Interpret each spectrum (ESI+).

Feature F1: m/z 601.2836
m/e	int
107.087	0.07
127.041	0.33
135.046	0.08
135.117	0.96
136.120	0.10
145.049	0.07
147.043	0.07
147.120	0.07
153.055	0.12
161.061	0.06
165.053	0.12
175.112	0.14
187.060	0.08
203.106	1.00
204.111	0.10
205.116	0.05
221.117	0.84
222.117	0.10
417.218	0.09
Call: Fragments with one fitting formula: 153.055 C8H9O3+, 135.117 C10H15+. Observed at 6.1 min.

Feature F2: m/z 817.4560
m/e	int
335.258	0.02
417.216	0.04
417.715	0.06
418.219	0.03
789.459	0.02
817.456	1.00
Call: Likely formula C41H62N8O8 ([M+Na]+, ion C41H62N8NaO8+). This ion alone may not settle the call. (p = 0.90). Observed at 6.1 min.

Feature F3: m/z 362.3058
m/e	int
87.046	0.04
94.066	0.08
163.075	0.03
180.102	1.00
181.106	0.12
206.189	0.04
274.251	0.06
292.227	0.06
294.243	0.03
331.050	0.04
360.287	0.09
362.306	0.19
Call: Tentative composition C23H40NO2+. (p = 0.86). Observed at 6.3 min.

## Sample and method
Source given for the study: food metagenome
Mass spectrometer: maXis
Preparation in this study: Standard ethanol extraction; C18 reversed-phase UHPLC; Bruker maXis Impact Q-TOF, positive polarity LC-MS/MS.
Material: lemon peel
Method: C18 RP-UHPLC, positive mode LC-MS/MS, Bruker maXis Impact
Extract: ethanol
Data set: GFOP - Food - Plate2 fruit vegetable
Repository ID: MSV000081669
